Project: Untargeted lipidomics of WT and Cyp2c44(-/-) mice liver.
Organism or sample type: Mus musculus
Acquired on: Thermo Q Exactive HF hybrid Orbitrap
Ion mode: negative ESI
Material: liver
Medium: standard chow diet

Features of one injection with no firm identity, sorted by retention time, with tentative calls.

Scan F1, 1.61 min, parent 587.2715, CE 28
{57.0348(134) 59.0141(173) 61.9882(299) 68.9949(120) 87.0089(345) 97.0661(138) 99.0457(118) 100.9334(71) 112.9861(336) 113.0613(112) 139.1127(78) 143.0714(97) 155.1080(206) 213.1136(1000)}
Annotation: Small ions: 155.1080 C9H15O2-, 143.0714 C7H11O3-, 113.0613 C6H9O2-, 99.0457 C5H7O2-, 97.0661 C6H9O-, 87.0089 C3H3O3-, 59.0141 C2H3O2-, 57.0348 C3H5O-. The spectrum may be mixed.

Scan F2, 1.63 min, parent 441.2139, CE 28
{57.0348(289)[C3H5O-] 59.0141(434)[C2H3O2-] 61.9882(547) 68.9949(366) 73.0289(188)[C3H5O2-] 87.0089(689)[C3H3O3-] 97.0660(320)[C6H9O-] 99.0456(260)[C5H7O2-] 112.9859(1000) 113.0611(250)[C6H9O2-] 127.0403(132)[C6H7O3-] 143.0718(146)[C7H11O3-] 213.1139(141)[C11H17O4-] 397.2256(143)}
Annotation: Tentative composition C22H33O9-. Another ion of the same compound would help confirm this. The spectrum may be mixed.

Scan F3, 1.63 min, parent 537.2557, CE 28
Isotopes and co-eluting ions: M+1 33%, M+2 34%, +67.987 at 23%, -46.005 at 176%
{57.0348(357)[C3H5O-] 59.0141(152)[C2H3O2-] 61.9882(1000) 71.0130(110)[C3H3O2-] 73.0290(126)[C3H5O2-] 87.0089(271)[C3H3O3-] 95.0507(144)[C6H7O-] 97.0664(192)[C6H9O-] 99.0456(226)[C5H7O2-] 111.0454(72)[C6H7O2-] 112.9861(165) 113.0612(218)[C6H9O2-] 139.0766(74)[C8H11O2-] 537.2527(228)[precursor]}
Annotation: Composition C24H41O13-; not identified further. A better scan would help confirm this.

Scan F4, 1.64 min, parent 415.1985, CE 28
{57.0347(399)[C3H5O-] 59.0141(522)[C2H3O2-] 61.9882(440) 68.9949(208) 73.0288(205)[C3H5O2-] 83.0498(162)[C5H7O-] 87.0088(1000)[C3H3O3-] 97.0663(466)[C6H9O-] 99.0455(337)[C5H7O2-] 112.9859(630) 113.0612(354)[C6H9O2-] 127.0404(266)[C6H7O3-] 143.0718(331)[C7H11O3-] 369.1952(426)}
Annotation: Tentative composition C20H31O9-. Another ion of the same compound would help confirm this. The spectrum may be mixed.

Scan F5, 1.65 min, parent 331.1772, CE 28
{57.0348(407)[C3H5O-] 59.0141(550)[C2H3O2-] 61.9883(99) 71.0132(149)[C3H3O2-] 73.0289(241)[C3H5O2-] 87.0089(408)[C3H3O3-] 97.0661(180)[C6H9O-] 99.0456(194)[C5H7O2-] 111.0454(123)[C6H7O2-] 113.0611(215)[C6H9O2-] 213.0249(131) 285.1352(116)[C14H21O6- loss of C2H6O] 285.1713(495)[C15H25O5- loss of CH2O2] 331.1773(1000)[precursor]}
Annotation: Tentative composition C16H27O7-. The spectrum may be mixed.

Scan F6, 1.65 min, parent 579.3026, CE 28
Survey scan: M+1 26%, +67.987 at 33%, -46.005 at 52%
{57.0348(354)[C3H5O-] 59.0142(215)[C2H3O2-] 61.9882(1000) 68.9948(77) 73.0287(101)[C3H5O2-] 87.0088(427)[C3H3O3-] 95.0505(164)[C6H7O-] 97.0664(305)[C6H9O-] 99.0455(286)[C5H7O2-] 112.9861(220) 113.0612(240)[C6H9O2-] 143.0709(81)[C7H11O3-] 223.0972(76)[C12H15O4-] 579.3051(552)[precursor]}
Annotation: Tentative composition C27H47O13-.

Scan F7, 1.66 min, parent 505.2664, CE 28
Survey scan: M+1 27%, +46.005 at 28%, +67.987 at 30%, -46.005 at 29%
{57.0348(454)[C3H5O-] 59.0141(287)[C2H3O2-] 61.9882(1000) 68.9950(125) 71.0132(154)[C3H3O2-] 73.0289(182)[C3H5O2-] 87.0089(892)[C3H3O3-] 95.0505(185)[C6H7O-] 97.0662(461)[C6H9O-] 99.0455(459)[C5H7O2-] 112.9860(356) 113.0611(333)[C6H9O2-] 143.0718(218)[C7H11O3-] 505.2686(886)[precursor]}
Annotation: Tentative composition C24H41O11-.

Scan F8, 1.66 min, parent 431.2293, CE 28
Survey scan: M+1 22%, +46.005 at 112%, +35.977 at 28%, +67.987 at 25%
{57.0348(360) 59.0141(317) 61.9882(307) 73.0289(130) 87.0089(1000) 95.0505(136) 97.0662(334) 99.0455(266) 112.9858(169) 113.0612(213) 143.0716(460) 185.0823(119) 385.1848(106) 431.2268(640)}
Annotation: Ranked ion formulas (unconfirmed): C22H31N4O5-, score 0.09. Small ions: 143.0716 C7H11O3-, 113.0612 C6H9O2-, 99.0455 C5H7O2-, 97.0662 C6H9O-, 95.0505 C6H7O-, 87.0089 C3H3O3-, 59.0141 C2H3O2-, 57.0348 C3H5O-.

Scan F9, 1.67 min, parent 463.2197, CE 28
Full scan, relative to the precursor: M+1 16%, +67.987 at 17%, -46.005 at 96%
{57.0348(451)[C3H5O-] 59.0142(245)[C2H3O2-] 61.9882(1000) 71.0130(120)[C3H3O2-] 73.0289(157)[C3H5O2-] 85.0293(54)[C4H5O2-] 87.0088(230)[C3H3O3-] 95.0505(131)[C6H7O-] 97.0662(303)[C6H9O-] 99.0455(302)[C5H7O2-] 111.0451(69)[C6H7O2-] 112.9861(183) 113.0612(302)[C6H9O2-] 273.1361(103)}
Annotation: Tentative composition C21H35O11-.

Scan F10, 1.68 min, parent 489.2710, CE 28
{57.0347(446)[C3H5O-] 59.0142(307)[C2H3O2-] 61.9882(824) 68.9948(139) 73.0289(141)[C3H5O2-] 87.0089(1000)[C3H3O3-] 97.0662(483)[C6H9O-] 99.0454(369)[C5H7O2-] 112.9859(387) 113.0612(277)[C6H9O2-] 143.0715(575)[C7H11O3-] 185.0821(193)[C9H13O4-] 199.0975(236)[C10H15O4-] 489.2708(995)[precursor]}
Annotation: Tentative composition C24H41O10-. The spectrum may be mixed.

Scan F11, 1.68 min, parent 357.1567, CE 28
{57.0348(455)[C3H5O-] 59.0142(757)[C2H3O2-] 71.0132(169)[C3H3O2-] 73.0288(265)[C3H5O2-] 87.0089(1000)[C3H3O3-] 97.0663(388)[C6H9O-] 99.0457(209)[C5H7O2-] 112.9863(170) 113.0613(265)[C6H9O2-] 125.0614(216)[C7H9O2-] 127.0405(281)[C6H7O3-] 143.0719(559)[C7H11O3-] 311.1512(215)[C16H23O6- loss of CH2O2] 357.1547(696)[precursor]}
Annotation: Tentative composition C17H25O8-. Another ion of the same compound would help confirm this. The spectrum may be mixed.

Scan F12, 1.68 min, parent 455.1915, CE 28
{57.0348(543)[C3H5O-] 59.0141(736)[C2H3O2-] 61.9882(634) 68.9948(365) 73.0289(196)[C3H5O2-] 85.0294(215)[C4H5O2-] 87.0089(719)[C3H3O3-] 97.0662(521)[C6H9O-] 99.0455(421)[C5H7O2-] 112.9861(1000)[C2H2NaO4-] 113.0613(335)[C6H9O2-] 127.0402(232)[C6H7O3-] 158.9779(295)[CH3O9-] 213.1999(238)}
Annotation: Tentative composition C20H32NaO10-. Another ion of the same compound would help confirm this. The spectrum may be mixed.

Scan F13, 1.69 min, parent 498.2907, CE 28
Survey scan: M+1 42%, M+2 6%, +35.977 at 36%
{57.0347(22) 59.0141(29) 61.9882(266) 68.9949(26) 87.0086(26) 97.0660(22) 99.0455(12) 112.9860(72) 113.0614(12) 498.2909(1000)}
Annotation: Small ions: 97.0660 C6H9O-, 87.0086 C3H3O3-, 59.0141 C2H3O2-, 57.0347 C3H5O-.

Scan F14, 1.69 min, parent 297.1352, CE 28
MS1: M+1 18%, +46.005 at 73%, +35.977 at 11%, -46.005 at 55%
{57.0348(177)[C3H5O-] 59.0141(238)[C2H3O2-] 73.0289(237)[C3H5O2-] 83.0498(113)[C5H7O-] 87.0089(254)[C3H3O3-] 97.0296(108)[C5H5O2-] 97.0663(188)[C6H9O-] 99.0456(96)[C5H7O2-] 139.9080(131) 148.9496(104) 183.8973(104) 235.1691(93) 253.1804(278) 297.1342(1000)[precursor]}
Annotation: Tentative composition C15H21O6-.

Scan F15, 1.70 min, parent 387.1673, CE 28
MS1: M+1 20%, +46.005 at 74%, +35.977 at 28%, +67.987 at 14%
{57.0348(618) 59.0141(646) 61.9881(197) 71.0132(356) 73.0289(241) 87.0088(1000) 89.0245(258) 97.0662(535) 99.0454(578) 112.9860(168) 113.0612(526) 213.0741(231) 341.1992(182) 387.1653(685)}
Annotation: Ranked ion formulas (unconfirmed): C19H23N4O5-, score 0.31. Small ions: 113.0612 C6H9O2-, 99.0454 C5H7O2-, 97.0662 C6H9O-, 89.0245 C3H5O3-, 87.0088 C3H3O3-, 59.0141 C2H3O2-, 57.0348 C3H5O-. Commonly read as 89.0245 (lactate), though other structures fit.

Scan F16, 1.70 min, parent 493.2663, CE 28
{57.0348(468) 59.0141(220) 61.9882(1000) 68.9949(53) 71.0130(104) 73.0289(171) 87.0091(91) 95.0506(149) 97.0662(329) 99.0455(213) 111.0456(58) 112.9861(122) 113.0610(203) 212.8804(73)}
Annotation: Small ions: 113.0610 C6H9O2-, 111.0456 C6H7O2-, 99.0455 C5H7O2-, 97.0662 C6H9O-, 95.0506 C6H7O-, 87.0091 C3H3O3-, 59.0141 C2H3O2-, 57.0348 C3H5O-. The spectrum may be mixed.

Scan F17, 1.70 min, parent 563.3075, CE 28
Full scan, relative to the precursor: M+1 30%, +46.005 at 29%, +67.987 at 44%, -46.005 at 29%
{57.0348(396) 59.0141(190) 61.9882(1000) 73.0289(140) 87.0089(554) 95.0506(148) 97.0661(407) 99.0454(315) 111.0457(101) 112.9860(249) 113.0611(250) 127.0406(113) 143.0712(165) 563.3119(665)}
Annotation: Small ions: 127.0406 C6H7O3-, 113.0611 C6H9O2-, 111.0457 C6H7O2-, 99.0454 C5H7O2-, 97.0661 C6H9O-, 95.0506 C6H7O-, 87.0089 C3H3O3-, 59.0141 C2H3O2-, 57.0348 C3H5O-.

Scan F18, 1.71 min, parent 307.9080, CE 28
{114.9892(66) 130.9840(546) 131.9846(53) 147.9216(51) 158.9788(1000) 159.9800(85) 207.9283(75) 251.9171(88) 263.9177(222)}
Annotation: Likely inorganic or metal-containing ion.

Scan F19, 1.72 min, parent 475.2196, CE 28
{57.0348(500)[C3H5O-] 59.0141(401)[C2H3O2-] 61.9882(1000) 68.9949(164) 71.0131(181)[C3H3O2-] 73.0290(193)[C3H5O2-] 87.0088(391)[C3H3O3-] 89.0243(161)[C3H5O3-] 95.0508(175)[C6H7O-] 97.0662(504)[C6H9O-] 99.0456(376)[C5H7O2-] 112.9860(431) 113.0611(412)[C6H9O2-] 429.2018(146)}
Annotation: Tentative composition C22H35O11-. The spectrum may be mixed.

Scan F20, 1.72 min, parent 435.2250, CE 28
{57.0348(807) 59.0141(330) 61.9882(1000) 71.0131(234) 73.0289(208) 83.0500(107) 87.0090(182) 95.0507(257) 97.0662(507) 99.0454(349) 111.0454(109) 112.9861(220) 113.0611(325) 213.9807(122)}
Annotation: Ranked ion formulas (unconfirmed): C21H31N4O6-, score 0.22. Small ions: 113.0611 C6H9O2-, 111.0454 C6H7O2-, 99.0454 C5H7O2-, 97.0662 C6H9O-, 95.0507 C6H7O-, 87.0090 C3H3O3-, 83.0500 C5H7O-, 59.0141 C2H3O2-, 57.0348 C3H5O-. The spectrum may be mixed.

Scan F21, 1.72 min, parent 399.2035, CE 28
{57.0348(383)[C3H5O-] 59.0141(1000)[C2H3O2-] 61.9883(181) 73.0289(149)[C3H5O2-] 83.0503(148)[C5H7O-] 87.0090(378)[C3H3O3-] 97.0660(230)[C6H9O-] 99.0454(259)[C5H7O2-] 111.0458(119)[C6H7O2-] 112.9861(323) 113.0612(244)[C6H9O2-] 127.0406(200)[C6H7O3-] 169.0878(130)[C9H13O3-] 353.1613(117)[C18H25O7- loss of C2H6O]}
Annotation: Tentative composition C20H31O8-. Another ion of the same compound would help confirm this. The spectrum may be mixed.

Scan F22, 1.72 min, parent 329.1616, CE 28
{57.0348(312)[C3H5O-] 59.0141(457)[C2H3O2-] 73.0287(149)[C3H5O2-] 87.0088(280)[C3H3O3-] 97.0664(222)[C6H9O-] 99.0454(292)[C5H7O2-] 99.0815(142)[C6H11O-] 113.0608(169)[C6H9O2-] 139.1133(284)[C9H15O-] 143.0715(126)[C7H11O3-] 171.1028(886)[C9H15O3-] 211.1341(634)[C12H19O3-] 229.1447(439)[C12H21O4-] 329.1645(1000)[precursor]}
Annotation: Tentative composition C16H25O7-. The call may need more than this one scan. The spectrum may be mixed.

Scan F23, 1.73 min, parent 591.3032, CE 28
{57.0348(308)[C3H5O-] 59.0142(206)[C2H3O2-] 61.9882(1000) 68.9949(135) 71.0131(87)[C3H3O2-] 73.0288(88)[C3H5O2-] 87.0090(318)[C3H3O3-] 95.0508(109)[C6H7O-] 97.0661(258)[C6H9O-] 99.0454(251)[C5H7O2-] 112.9860(446) 113.0613(223)[C6H9O2-] 143.0715(93)[C7H11O3-] 545.2964(150)[C27H45O11- loss of CH2O2]}
Annotation: Tentative composition C28H47O13-. The spectrum may be mixed.

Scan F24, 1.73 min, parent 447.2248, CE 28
{57.0348(631)[C3H5O-] 59.0141(461)[C2H3O2-] 61.9882(1000) 71.0131(153)[C3H3O2-] 73.0289(226)[C3H5O2-] 87.0089(325)[C3H3O3-] 95.0506(172)[C6H7O-] 97.0661(713)[C6H9O-] 99.0455(541)[C5H7O2-] 111.0457(147)[C6H7O2-] 112.9860(208) 113.0613(331)[C6H9O2-] 401.1740(180) 447.2184(350)}
Annotation: Tentative composition C21H35O10-. The spectrum may be mixed.

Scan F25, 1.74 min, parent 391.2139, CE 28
{57.0347(587)[C3H5O-] 59.0141(285)[C2H3O2-] 61.9882(867) 73.0289(265)[C3H5O2-] 87.0090(238)[C3H3O3-] 95.0504(185)[C6H7O-] 97.0661(342)[C6H9O-] 99.0455(335)[C5H7O2-] 112.9865(131) 113.0611(439)[C6H9O2-] 143.0716(160)[C7H11O3-] 213.8502(264) 345.2292(404) 391.2129(1000)[precursor]}
Annotation: Tentative composition C22H31O6-. Another ion of the same compound would help confirm this. The spectrum may be mixed.

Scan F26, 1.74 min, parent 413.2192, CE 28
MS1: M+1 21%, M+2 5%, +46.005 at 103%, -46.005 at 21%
{57.0349(503)[C3H5O-] 59.0141(876)[C2H3O2-] 61.9882(424) 73.0289(250)[C3H5O2-] 83.0501(226)[C5H7O-] 87.0088(609)[C3H3O3-] 95.0505(173)[C6H7O-] 97.0664(367)[C6H9O-] 99.0455(322)[C5H7O2-] 112.9859(480) 113.0610(286)[C6H9O2-] 125.0612(186)[C7H9O2-] 127.0404(181)[C6H7O3-] 413.2196(1000)[precursor]}
Annotation: Tentative composition C21H33O8-. Another ion of the same compound would help confirm this.

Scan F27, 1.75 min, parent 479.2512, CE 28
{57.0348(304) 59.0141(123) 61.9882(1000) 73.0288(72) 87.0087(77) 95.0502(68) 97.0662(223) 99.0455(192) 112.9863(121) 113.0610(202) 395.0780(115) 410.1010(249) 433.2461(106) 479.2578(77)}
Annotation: Tentative composition C22H39O11-. The call may need more than this one scan. Much of the strong signal is not assigned to this ion. The spectrum may be mixed.

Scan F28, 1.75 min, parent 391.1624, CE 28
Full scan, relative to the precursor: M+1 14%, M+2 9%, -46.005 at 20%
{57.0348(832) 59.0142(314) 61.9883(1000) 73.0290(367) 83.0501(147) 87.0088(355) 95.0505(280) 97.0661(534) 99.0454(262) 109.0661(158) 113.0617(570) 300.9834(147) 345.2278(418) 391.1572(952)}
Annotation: Small ions: 109.0661 C7H9O-, 99.0454 C5H7O2-, 97.0661 C6H9O-, 95.0505 C6H7O-, 87.0088 C3H3O3-, 83.0501 C5H7O-, 73.0290 C3H5O2-, 59.0142 C2H3O2-, 57.0348 C3H5O-.

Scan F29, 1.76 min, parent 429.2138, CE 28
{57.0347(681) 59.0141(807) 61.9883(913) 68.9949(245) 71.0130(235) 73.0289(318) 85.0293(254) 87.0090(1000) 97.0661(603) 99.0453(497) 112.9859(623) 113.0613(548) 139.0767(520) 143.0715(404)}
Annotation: Small ions: 143.0715 C7H11O3-, 113.0613 C6H9O2-, 99.0453 C5H7O2-, 97.0661 C6H9O-, 87.0090 C3H3O3-, 85.0293 C4H5O2-, 59.0141 C2H3O2-, 57.0347 C3H5O-. The spectrum may be mixed.
